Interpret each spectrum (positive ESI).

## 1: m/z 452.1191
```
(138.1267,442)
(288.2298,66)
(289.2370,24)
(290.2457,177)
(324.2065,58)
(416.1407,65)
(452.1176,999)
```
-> Neutral losses: HCl to 416.1407. Fragments with one fitting formula: 138.1267 C9H16N+. tR 420 s.

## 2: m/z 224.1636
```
(164.1060,30) = C10H14NO+ loss of C3H8O
(206.1527,332) = C13H20NO+ loss of H2O
(224.1631,999) = C13H22NO2+ (precursor)
```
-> Likely formula C13H21NO2 ([M+H]+, ion C13H22NO2+). tR 424 s.

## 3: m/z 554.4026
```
(95.0855,22) = C7H11+
(156.1005,93) = C8H14NO2+
(220.1694,33)
(238.1802,38)
(240.1596,25)
(266.2115,26)
(284.2186,48)
(294.2044,53) = C17H28NO3+
(312.2151,269) = C17H30NO4+
(324.2528,32)
(444.3414,49)
(462.3542,101) = C28H48NO4+ loss of C3H8O3
(480.3657,121) = C28H50NO5+ loss of C3H6O2
(500.3746,60)
(518.3805,321) = C31H52NO5+ loss of 2 H2O
(536.3909,459) = C31H54NO6+ loss of H2O
(554.4022,999) = C31H56NO7+ (precursor)
```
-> Likely formula C31H55NO7 ([M+H]+, ion C31H56NO7+). tR 433 s.

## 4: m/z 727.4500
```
(194.1519,9) = C12H20NO+
(212.1636,14) = C12H22NO2+
(673.4012,9) = C37H57N2O9+ loss of C4H6
(691.4268,35) = C41H59N2O7+ loss of 2 H2O
(692.4296,17)
(709.4371,191) = C41H61N2O8+ loss of H2O
(710.4396,99)
(711.4349,9)
(727.4479,999) = C41H63N2O9+ (precursor)
```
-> Likely formula C41H62N2O9 ([M+H]+, ion C41H63N2O9+). tR 436 s.

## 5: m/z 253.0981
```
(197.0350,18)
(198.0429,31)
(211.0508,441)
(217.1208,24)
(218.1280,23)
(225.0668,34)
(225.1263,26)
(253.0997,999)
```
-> Ranked ion formulas (unconfirmed): C14H18ClO2+ (score 0.40, explains 48%). Neutral losses: C3H6 to 211.0508. tR 440 s.

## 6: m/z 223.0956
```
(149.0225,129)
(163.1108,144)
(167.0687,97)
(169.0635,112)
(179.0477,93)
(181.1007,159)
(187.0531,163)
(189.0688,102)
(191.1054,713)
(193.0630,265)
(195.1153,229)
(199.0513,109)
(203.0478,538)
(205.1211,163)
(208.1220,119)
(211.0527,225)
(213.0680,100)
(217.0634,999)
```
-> The ion is C12H15O4+. A better scan would help confirm this. tR 464 s.

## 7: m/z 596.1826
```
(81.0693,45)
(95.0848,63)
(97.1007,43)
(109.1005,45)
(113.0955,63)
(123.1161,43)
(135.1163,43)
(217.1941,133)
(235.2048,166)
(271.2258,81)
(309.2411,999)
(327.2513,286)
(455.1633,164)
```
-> Neutral losses: C2H8NO4P to 455.1633. Fragments with one fitting formula: 113.0955 C7H13O+, 95.0848 C7H11+. tR 473 s.

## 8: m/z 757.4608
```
(184.0732,30)
(661.4120,45)
(679.4262,257) = C40H59N2O7+ loss of C2H6O3
(697.4376,713) = C40H61N2O8+ loss of C2H4O2
(698.4341,44)
(739.4474,205) = C42H63N2O9+ loss of H2O
(757.4583,999) = C42H65N2O10+ (precursor)
```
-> Likely formula C42H64N2O10 ([M+H]+, ion C42H65N2O10+). tR 479 s.
Possible structures for C42H64N2O10 [M+H]+ (probability): CNCCNCC1(O)C2OC(=O)C=C2C2C(CC3(O)C2(C)CCC2C3(O)CC3CC(C(C)C4CCCC4)CCC4C(O)CCC2(C=O)C34OC(C)=O)C1O (in silico), p=0.05; CNCCNCC1(O)C2OC(=O)C=C2C2C(CC3(OC(C)=O)C2(C)CCC2C3(O)CC3CC(C(C)C4CCCC4)CCC4C(O)CCC2(C=O)C34O)C1O (in silico), p=0.03; CNCCNCC1(O)C2OC(=O)C=C2C2C(CC3(O)C2(C)CCC2C3(O)CC3CC(C(C)C4CCCC4)CCC4C(OC(C)=O)CCC2(C=O)C34O)C1O (in silico), p=0.03; none of these, p=0.89

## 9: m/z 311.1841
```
(209.1161,557) = C12H17O3+ loss of C5H10O2
(237.1109,999) = C13H17O4+ loss of C4H10O
(255.1213,163) = C13H19O5+ loss of C4H8
```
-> Likely formula C17H26O5 ([M+H]+, ion C17H27O5+). tR 484 s.

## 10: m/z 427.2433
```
(109.1007,484) = C8H13+
(159.1167,502) = C12H15+
(175.1119,433)
(225.1271,503)
(245.1516,433) = C16H21O2+ loss of C8H15NaO3
(265.1586,431)
(283.1288,999) = C16H20NaO3+ loss of C8H16O2
(285.1095,466)
(300.1335,564)
(367.1879,609)
(367.2256,437) = C24H31O3+ loss of H5NaO2
(381.2028,611)
(381.2407,527)
(381.2795,455)
(383.2179,576)
(409.1977,770)
(409.2332,946) = C24H34NaO4+ loss of H2O
(409.2734,445)
```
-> Best ion formula, uncertain: C24H36NaO5+. tR 498 s.

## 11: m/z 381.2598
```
(171.0621,140) = C6H12NaO4+
(172.0654,8)
(173.0777,18) = C6H14NaO4+
(381.2594,999) = C20H38NaO5+ (precursor)
```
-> Best ion formula, uncertain: C20H38NaO5+. tR 520 s.

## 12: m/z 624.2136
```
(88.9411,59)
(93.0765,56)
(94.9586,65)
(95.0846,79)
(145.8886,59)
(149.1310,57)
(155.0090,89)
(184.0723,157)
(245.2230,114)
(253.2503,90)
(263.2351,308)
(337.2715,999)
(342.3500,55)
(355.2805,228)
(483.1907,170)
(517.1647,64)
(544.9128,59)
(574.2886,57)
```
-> Fragments with one fitting formula: 149.1310 C11H17+, 95.0846 C7H11+. tR 522 s.

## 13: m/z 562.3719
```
(104.1061,999) = C5H14NO+
(132.1009,308) = C6H14NO2+
(562.3701,862) = C32H52NO7+ (precursor)
```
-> Tentatively LDGCC 22:6, CCC=CCC=CCC=CCC=CCC=CCC=CCCC(=O)OCC(O)COC(OCC[N+](C)(C)C)C(=O)[O-] or a related isomer (C32H51NO7, [M+H]+). Class: Glycerolipids. tR 536 s.
Possible structures for C32H51NO7 [M+H]+ (probability): LDGCC 22:6, CCC=CCC=CCC=CCC=CCC=CCC=CCCC(=O)OCC(O)COC(OCC[N+](C)(C)C)C(=O)[O-], p=0.67; CCC=CCC=CCC=CCC=CCC=CCC=CCCC(=O)OC(CO)COC(OCC[N+](C)(C)C)C(=O)[O-] (in silico), p=0.03; none of these, p=0.30

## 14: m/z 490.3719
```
(104.1061,359) = C5H14NO+
(132.1010,107) = C6H14NO2+
(490.3716,999) = C26H52NO7+ (precursor)
```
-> [M+H]+ of C26H51NO7; probably LDGCC 16:0, CCCCCCCCCCCCCCCC(=O)OCC(O)COC(OCC[N+](C)(C)C)C(=O)[O-] or a near isomer. tR 552 s.
Possible structures for C26H51NO7 [M+H]+ (probability): LDGCC 16:0, CCCCCCCCCCCCCCCC(=O)OCC(O)COC(OCC[N+](C)(C)C)C(=O)[O-], p=0.84; none of these, p=0.16

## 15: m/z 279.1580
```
(57.0694,42) = C4H9+
(149.0223,999) = C8H5O3+ loss of C8H18O
```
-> Likely formula C16H22O4 ([M+H]+, ion C16H23O4+). Class: Benzene and substituted derivatives. tR 583 s.
Possible structures for C16H22O4 [M+H]+ (probability): Dibutyl phthalate, CCCCOC(=O)c1ccccc1C(=O)OCCCC, p=0.30; Diisobutyl phthalate, CC(C)COC(=O)c1ccccc1C(=O)OCC(C)C, p=0.17; none of these, p=0.53

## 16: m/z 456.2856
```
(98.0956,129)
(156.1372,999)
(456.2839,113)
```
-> Ranked ion formulas (unconfirmed): C24H43NO5P+ (score 0.43, explains 100%). Fragments with one fitting formula: 156.1372 C9H18NO+, 98.0956 C6H12N+. tR 633 s.

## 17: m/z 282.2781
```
(81.0692,65) = C6H9+
(83.0848,118) = C6H11+ loss of C12H25NO
(95.0848,92) = C7H11+ loss of C11H25NO
(97.1004,169) = C7H13+ loss of C11H23NO
(100.0749,78) = C5H10NO+ loss of C13H26
(109.1004,79) = C8H13+ loss of C10H23NO
(111.0796,66) = C7H11O+ loss of C11H25N
(111.1160,123) = C8H15+ loss of C10H21NO
(114.0905,120) = C6H12NO+ loss of C12H24
(121.1003,96) = C9H13+ loss of C9H23NO
(128.1062,101) = C7H14NO+ loss of C11H22
(135.1160,135) = C10H15+ loss of C8H21NO
(142.1218,68) = C8H16NO+ loss of C10H20
(149.1316,117) = C11H17+ loss of C7H19NO
(163.1472,76)
(247.2406,387) = C18H31+ loss of H2O + NH3
(265.2511,318) = C18H33O+ loss of NH3
(282.2775,999) = C18H36NO+ (precursor)
```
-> Tentatively the lipid FA 18:1 amide (C18H35NO, [M+H]+). tR 635 s.

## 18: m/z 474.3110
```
(306.1235,145) = C16H21NO3P+ loss of C12H24
(362.1853,999) = C20H29NO3P+ loss of C8H16
(418.2472,213) = C24H37NO3P+ loss of C4H8
```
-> Best ion formula, uncertain: C28H45NO3P+. Class: Benzene and substituted derivatives. tR 645 s.
Possible structures for C28H44NO3P [M+H]+ (probability): CC(C)(C)c1ccc(OP(N)(=O)Oc2ccc(C(C)(C)C)cc2C(C)(C)C)c(C(C)(C)C)c1 (in silico), p=0.18; none of these, p=0.82

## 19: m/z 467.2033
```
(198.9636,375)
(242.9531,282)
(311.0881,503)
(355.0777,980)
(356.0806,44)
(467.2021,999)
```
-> Ranked ion formulas (unconfirmed): C19H35N2O9S+ (score 0.22, explains 88%). tR 649 s.

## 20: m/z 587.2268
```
(121.0999,8) = C9H13+
(482.2040,29) = C29H28N3O4+ loss of C6H3NO
(483.2146,80)
(484.2191,19)
(487.2052,8)
(499.2052,10)
(500.2098,15)
(511.2089,152) = C33H27N4O2+ loss of C2H4O3
(515.2346,9)
(527.2044,132) = C33H27N4O3+ loss of C2H4O2
(543.2346,201) = C34H31N4O3+ loss of CO2
(587.2245,999) = C35H31N4O5+ (precursor)
```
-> Best ion formula, uncertain: C35H31N4O5+. tR 651 s.
Possible structures for C35H30N4O5 [M+H]+ (probability): C=CC1=C(C)c2cc3[nH]c(cc4nc(c5c6[nH]c(cc1n2)c(C)c6C(O)=C5C(=O)OC)C(C=CC(=O)O)=C4C)c(C)c3C=C, p=0.44; C=CC1=C(C)c2cc3[nH]c(cc4nc(c5c6[nH]c(cc1n2)c(C)c6C(=O)C5C(=O)OC)C(C=CC1OO1)=C4C)c(C)c3C=C, p=0.03; none of these, p=0.53

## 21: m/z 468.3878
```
(57.0693,79) = C4H9+
(71.0849,146) = C5H11+
(85.1004,158) = C6H13+
(89.0589,999)
(107.0694,66) = C4H11O3+
(130.0852,57)
(133.0850,877)
(177.1111,247)
(195.1214,52) = C8H19O5+
(239.1474,52) = C10H23O6+
(257.2461,50) = C16H33O2+
(283.1733,152) = C12H27O7+ loss of C12H27N
(412.2513,121)
```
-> Likely formula C24H50O7 ([M+NH4]+, ion C24H54NO7+). Class: Organooxygen compounds. tR 666 s.
Possible structures for C24H50O7 [M+NH4]+ (probability): Hexaethylene glycol monododecyl ether, CCCCCCCCCCCCOCCOCCOCCOCCOCCOCCO, p=0.38; CCCCCCCCCCC(C)OCCOCCOCCOCCOCCOCCO (in silico), p=0.05; none of these, p=0.57

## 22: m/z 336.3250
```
(81.0692,191) = C6H9+
(83.0848,160) = C6H11+
(95.0848,268) = C7H11+
(97.1004,214) = C7H13+
(109.1004,248) = C8H13+
(111.1161,125) = C8H15+
(114.0906,133) = C6H12NO+
(121.1004,122) = C9H13+
(123.1160,190) = C9H15+
(128.1063,111) = C7H14NO+
(135.1160,158) = C10H15+
(137.1317,116) = C10H17+ loss of C12H25NO
(147.1160,106) = C11H15+ loss of C11H27NO
(161.1317,112) = C12H17+ loss of C10H25NO
(301.2874,623) = C22H37+ loss of H2O + NH3
(319.2978,999) = C22H39O+ loss of NH3
(320.3011,145)
(336.3243,716) = C22H42NO+ (precursor)
```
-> Tentatively the lipid FA 22:2 amide (C22H41NO, [M+H]+). tR 677 s.

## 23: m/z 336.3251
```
(81.0694,217) = C6H9+
(83.0850,178) = C6H11+
(95.0849,292) = C7H11+
(97.1006,233) = C7H13+
(109.1006,272) = C8H13+
(111.1162,141) = C8H15+
(114.0907,140) = C6H12NO+
(121.1006,146) = C9H13+
(123.1162,227) = C9H15+
(128.1064,125) = C7H14NO+
(135.1162,164) = C10H15+
(137.1319,127) = C10H17+ loss of C12H25NO
(149.1319,125) = C11H17+ loss of C11H25NO
(301.2878,648) = C22H37+ loss of H2O + NH3
(302.2914,136)
(319.2982,999) = C22H39O+ loss of NH3
(320.3017,205)
(336.3248,716) = C22H42NO+ (precursor)
```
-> Tentatively the lipid FA 22:2 amide (C22H41NO, [M+H]+). tR 686 s.

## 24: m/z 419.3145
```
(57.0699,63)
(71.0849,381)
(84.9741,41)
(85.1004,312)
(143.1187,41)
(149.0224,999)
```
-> Ranked ion formulas (unconfirmed): C26H43O4+ (score 0.80, explains 68%). The first would be C26H42O4 as [M+H]+. Assuming C26H43O4+: fragments: 149.0224 C8H5O3+, 85.1004 C6H13+, 71.0849 C5H11+, 57.0699 C4H9+. tR 695 s.

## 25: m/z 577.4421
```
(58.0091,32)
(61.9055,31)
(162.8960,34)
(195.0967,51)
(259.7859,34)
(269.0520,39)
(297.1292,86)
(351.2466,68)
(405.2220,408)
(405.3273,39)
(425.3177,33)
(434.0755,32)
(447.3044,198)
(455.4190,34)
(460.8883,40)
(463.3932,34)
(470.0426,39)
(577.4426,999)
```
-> Best ion formula, uncertain: C33H62NaO6+. tR 755 s.

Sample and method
Source given for the study: environmental samples
Acquired on: LTQ Orbitrap Elite
Run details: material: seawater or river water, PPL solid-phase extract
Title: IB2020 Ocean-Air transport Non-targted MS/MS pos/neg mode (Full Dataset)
